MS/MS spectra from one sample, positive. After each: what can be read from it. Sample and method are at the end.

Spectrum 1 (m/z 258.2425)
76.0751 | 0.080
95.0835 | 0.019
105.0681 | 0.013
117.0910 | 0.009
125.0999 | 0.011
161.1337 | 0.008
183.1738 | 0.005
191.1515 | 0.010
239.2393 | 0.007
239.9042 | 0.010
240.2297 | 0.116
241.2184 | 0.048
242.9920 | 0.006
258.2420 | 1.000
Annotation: Ion formula C15H32NO2+; adduct and structure open. This scan alone may not settle the call. Elutes at 5.6 min.

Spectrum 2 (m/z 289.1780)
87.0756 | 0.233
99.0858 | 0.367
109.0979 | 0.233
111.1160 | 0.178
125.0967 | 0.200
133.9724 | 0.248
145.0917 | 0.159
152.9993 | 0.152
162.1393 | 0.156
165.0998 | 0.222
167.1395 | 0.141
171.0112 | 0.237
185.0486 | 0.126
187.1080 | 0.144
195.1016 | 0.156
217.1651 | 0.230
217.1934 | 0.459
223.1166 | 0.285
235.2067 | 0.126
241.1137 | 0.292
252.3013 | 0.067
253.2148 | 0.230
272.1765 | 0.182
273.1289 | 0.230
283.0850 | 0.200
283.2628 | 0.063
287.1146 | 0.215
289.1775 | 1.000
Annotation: Tentative composition C16H26NaO3+. This ion alone may not settle the call. Some main peaks are unassigned, so the spectrum may be mixed. Elutes at 5.6 min.

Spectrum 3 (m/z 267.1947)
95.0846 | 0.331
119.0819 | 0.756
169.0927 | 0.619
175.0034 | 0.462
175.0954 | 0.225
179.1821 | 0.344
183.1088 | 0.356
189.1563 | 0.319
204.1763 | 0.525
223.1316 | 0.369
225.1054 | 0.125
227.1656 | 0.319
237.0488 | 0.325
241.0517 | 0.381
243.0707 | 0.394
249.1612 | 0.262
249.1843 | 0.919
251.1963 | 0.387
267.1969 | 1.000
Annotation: Tentative composition C16H27O3+. Elutes at 5.6 min.

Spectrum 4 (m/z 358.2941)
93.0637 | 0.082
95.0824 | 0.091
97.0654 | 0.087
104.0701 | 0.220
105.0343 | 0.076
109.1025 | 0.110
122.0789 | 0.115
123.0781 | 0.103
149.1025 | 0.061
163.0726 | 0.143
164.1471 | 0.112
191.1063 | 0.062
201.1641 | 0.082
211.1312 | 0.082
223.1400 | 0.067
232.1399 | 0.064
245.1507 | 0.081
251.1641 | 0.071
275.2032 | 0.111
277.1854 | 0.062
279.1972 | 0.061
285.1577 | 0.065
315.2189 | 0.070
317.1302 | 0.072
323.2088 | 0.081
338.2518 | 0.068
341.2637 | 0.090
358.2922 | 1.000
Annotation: Tentative composition C20H40NO4+. Elutes at 5.6 min.

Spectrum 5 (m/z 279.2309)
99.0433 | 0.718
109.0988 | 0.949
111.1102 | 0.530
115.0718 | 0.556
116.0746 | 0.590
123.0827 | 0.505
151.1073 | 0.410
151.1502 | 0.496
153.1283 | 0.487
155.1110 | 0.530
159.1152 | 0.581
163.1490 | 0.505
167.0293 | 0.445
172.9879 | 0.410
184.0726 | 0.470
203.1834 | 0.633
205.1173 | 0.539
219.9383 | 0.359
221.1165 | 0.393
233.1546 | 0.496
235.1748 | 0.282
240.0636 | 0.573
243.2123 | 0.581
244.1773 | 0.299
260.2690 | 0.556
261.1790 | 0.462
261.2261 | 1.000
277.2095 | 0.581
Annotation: By mass alone: 163.1490 C12H19+, 153.1283 C10H17O+. Formula: undetermined. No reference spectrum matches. Elutes at 5.6 min.

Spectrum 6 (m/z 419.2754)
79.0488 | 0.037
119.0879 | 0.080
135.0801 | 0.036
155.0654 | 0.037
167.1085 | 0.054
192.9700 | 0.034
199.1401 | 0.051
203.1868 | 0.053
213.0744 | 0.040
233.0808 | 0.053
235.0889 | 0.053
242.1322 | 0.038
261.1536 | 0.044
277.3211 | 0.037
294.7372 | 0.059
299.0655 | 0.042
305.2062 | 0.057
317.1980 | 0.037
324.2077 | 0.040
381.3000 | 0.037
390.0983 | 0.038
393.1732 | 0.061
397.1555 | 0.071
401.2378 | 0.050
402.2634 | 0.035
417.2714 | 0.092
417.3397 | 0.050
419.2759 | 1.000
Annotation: Tentative composition C25H39O5+. This scan alone may not settle the call. Elutes at 5.6 min.

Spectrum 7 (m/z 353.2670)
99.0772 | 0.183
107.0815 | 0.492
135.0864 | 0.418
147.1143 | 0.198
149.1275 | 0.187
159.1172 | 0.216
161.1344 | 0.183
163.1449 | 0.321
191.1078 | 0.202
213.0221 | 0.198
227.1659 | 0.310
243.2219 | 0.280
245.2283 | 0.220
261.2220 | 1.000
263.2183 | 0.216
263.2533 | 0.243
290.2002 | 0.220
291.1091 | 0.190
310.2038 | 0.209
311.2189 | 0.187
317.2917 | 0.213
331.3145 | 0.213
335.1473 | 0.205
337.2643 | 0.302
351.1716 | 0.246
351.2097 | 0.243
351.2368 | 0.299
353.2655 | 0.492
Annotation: Tentative composition C21H37O4+. Some main peaks are unassigned, so the spectrum may be mixed. Elutes at 5.6 min.

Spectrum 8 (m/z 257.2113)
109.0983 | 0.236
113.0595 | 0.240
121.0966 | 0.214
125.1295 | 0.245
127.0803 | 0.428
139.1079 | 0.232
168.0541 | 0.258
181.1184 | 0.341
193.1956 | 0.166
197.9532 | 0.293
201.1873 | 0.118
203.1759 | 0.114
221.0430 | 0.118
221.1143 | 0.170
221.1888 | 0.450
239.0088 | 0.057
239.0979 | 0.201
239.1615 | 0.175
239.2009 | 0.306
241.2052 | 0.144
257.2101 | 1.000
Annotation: Tentative composition C15H29O3+. Elutes at 5.6 min.

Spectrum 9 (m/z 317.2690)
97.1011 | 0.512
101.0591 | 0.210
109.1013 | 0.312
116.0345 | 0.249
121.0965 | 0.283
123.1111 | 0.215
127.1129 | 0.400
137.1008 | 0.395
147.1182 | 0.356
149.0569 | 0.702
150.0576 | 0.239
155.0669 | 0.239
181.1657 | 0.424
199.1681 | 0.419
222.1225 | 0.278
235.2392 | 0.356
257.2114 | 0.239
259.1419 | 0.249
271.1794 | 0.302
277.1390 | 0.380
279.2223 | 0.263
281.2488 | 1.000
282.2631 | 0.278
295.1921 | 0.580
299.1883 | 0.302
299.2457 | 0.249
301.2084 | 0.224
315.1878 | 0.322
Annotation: Tentative composition C18H37O4+. Some main peaks are unassigned, so the spectrum may be mixed. Elutes at 5.6 min.

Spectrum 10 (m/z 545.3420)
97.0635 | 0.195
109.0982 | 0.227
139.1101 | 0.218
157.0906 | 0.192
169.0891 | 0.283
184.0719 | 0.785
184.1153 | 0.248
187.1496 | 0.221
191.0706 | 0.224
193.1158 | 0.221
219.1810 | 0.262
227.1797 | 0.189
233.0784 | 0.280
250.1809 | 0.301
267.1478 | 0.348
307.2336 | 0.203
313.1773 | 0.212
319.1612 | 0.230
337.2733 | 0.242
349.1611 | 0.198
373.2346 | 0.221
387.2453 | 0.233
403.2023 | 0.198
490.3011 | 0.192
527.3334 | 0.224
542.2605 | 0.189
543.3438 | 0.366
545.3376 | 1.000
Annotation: A weak lead: LPC 20:4, C28H50NO7P, [M+H]+. The selected precursor is its M+1 isotope peak. Elutes at 5.6 min.

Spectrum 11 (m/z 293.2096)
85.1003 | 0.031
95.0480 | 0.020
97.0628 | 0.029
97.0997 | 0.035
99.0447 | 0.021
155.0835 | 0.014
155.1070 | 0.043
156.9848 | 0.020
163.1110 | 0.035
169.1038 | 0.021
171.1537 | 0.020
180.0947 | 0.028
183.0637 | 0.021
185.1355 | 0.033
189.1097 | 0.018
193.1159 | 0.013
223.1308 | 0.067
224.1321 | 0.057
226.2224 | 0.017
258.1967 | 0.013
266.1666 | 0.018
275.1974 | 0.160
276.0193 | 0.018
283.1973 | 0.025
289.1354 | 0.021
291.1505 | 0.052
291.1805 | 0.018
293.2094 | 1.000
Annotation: Ion formula C18H29O3+; adduct and structure open. This scan alone may not settle the call. Elutes at 5.6 min.

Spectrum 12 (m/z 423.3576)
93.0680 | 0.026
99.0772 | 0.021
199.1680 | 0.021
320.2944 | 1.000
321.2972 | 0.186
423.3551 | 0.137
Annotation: Tentative composition C25H47N2O3+. This scan alone may not settle the call. Elutes at 5.7 min.
Peak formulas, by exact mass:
423.3551 = C25H47N2O3+ precursor
320.2944 = C21H38NO+
Chance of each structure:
CCCCCCC(O)CC=CCCCCCCCC(=O)NCCC[N+](C)(C)CC(=O)[O-] as [M+H-H2O]+, p=27%
CCCCCC=CCC=CCCCCCCCC(=O)NCCC[N+](C)(C)CC(=O)[O-] as [M+H]+, p=6%
not listed, p=67%

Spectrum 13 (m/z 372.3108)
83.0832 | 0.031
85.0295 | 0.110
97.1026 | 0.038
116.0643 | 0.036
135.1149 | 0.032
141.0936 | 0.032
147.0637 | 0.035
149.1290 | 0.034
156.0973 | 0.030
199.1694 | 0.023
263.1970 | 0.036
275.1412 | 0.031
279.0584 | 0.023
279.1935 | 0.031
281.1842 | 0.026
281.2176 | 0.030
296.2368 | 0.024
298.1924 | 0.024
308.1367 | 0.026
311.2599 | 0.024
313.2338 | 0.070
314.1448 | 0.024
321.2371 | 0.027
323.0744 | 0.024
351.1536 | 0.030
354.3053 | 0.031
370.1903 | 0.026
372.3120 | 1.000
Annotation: Tentative composition C21H42NO4+. Elutes at 5.7 min.

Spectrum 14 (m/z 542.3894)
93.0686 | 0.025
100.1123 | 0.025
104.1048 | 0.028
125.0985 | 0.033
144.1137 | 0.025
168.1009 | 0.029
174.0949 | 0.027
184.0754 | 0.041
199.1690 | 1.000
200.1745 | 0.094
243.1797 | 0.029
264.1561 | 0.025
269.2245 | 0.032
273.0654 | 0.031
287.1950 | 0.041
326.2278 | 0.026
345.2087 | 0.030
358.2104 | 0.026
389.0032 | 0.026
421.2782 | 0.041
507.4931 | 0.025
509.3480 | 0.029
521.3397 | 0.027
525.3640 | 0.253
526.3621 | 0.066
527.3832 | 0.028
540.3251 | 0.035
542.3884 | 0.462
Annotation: [M+NH4]+ of C26H52O10; best candidate, uncertain: CCCCCCCCCC(=O)OCCOCCOCCOCCOCCOCCOCCOCCO. Likely class: Fatty Acyls. This scan alone may not settle the call. Elutes at 5.7 min.
Peak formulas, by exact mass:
542.3884 = C26H56NO10+ precursor
526.3621 = C25H52NO10+ loss of CH4
525.3640 = C26H53O10+ loss of NH3
199.1690 = C12H23O2+
184.0754 = C12H10NO+
Chance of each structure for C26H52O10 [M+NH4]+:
CCCCCCCCCC(=O)OCCOCCOCCOCCOCCOCCOCCOCCO, p=66%
not listed, p=34%

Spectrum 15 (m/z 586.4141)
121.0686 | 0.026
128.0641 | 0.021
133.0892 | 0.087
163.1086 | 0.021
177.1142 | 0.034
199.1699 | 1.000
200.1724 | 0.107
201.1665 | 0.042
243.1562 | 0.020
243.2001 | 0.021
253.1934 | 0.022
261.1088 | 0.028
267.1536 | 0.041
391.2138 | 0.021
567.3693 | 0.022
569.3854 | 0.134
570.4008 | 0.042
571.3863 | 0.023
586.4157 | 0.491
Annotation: Tentative composition C28H60NO11+. Elutes at 5.7 min.
Peak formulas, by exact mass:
586.4157 = C28H60NO11+ precursor
569.3854 = C28H57O11+ loss of NH3
199.1699 = C12H23O2+

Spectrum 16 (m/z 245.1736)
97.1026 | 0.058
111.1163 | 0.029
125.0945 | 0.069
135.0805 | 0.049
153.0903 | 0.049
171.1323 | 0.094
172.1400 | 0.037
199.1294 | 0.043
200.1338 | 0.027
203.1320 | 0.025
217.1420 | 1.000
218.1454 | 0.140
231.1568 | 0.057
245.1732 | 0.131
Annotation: Ion C13H25O4+, likely [M+H]+ of C13H24O4; structure open. Likely class: Fatty Acyls. This scan alone may not settle the call. Elutes at 5.7 min.
Peak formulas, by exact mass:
245.1732 = C13H25O4+ precursor
217.1420 = C11H21O4+ loss of C2H4
Chance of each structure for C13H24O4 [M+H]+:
Diethyl azelate, CCOC(=O)CCCCCCCC(=O)OCC, p=11%
diethyl 2-hexylpropanedioate, CCCCCCC(C(=O)OCC)C(=O)OCC, p=5%
not listed, p=84%

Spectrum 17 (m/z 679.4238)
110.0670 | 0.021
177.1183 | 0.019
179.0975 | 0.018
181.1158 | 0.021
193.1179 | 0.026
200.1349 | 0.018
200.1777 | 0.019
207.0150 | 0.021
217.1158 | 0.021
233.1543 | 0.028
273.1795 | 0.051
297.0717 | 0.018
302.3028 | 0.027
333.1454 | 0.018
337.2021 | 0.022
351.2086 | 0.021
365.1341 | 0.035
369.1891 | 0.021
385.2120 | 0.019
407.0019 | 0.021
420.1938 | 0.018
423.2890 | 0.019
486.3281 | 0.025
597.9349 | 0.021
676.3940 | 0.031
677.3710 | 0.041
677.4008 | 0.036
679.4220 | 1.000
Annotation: Tentative composition C32H64NaO13+. This ion alone may not settle the call. Elutes at 5.7 min.

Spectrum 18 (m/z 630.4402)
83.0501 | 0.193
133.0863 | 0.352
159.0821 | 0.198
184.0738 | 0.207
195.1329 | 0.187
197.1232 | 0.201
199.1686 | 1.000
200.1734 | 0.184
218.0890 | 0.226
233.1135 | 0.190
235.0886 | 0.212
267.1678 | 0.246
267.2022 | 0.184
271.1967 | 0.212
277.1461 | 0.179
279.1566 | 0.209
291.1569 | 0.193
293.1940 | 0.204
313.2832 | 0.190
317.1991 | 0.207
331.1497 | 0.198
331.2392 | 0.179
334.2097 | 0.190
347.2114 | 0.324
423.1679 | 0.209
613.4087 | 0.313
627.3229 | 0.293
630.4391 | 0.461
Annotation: Ion formula C30H64NO12+; adduct and structure open. This scan alone may not settle the call. Elutes at 5.7 min.

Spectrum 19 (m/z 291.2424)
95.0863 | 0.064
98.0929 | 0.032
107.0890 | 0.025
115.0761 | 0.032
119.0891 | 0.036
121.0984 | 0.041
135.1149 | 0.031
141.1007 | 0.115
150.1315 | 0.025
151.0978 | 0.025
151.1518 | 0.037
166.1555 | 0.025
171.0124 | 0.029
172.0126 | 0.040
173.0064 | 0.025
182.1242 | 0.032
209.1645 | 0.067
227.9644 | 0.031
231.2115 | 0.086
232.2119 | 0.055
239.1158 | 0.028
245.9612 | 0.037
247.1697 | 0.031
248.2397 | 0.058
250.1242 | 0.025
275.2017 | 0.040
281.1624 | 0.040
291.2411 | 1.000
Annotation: Ion formula C18H31N2O+; adduct and structure open. This scan alone may not settle the call. Elutes at 5.7 min.

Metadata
Source: Homo sapiens
Acquired on: maXis
Preparation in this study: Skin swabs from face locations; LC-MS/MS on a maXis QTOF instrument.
Time: end of washout, week 4
Material: facial skin swab
Treatment: no cleanser (washout, water only)
Dataset: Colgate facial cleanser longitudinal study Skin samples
Tags: Facial cleanser, skin, temporal
